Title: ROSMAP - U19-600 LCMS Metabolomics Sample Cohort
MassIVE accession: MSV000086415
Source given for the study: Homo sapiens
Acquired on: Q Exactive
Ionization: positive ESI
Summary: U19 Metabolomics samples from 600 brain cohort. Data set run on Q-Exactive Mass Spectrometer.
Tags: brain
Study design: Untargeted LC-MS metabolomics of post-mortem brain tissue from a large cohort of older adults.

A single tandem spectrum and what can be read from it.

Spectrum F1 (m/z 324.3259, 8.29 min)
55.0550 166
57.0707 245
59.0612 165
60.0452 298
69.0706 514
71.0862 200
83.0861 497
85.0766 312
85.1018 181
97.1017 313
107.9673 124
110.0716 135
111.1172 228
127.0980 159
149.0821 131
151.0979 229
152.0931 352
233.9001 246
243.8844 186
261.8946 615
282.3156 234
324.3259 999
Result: Tentative composition C21H42NO+. A better scan would help confirm this.
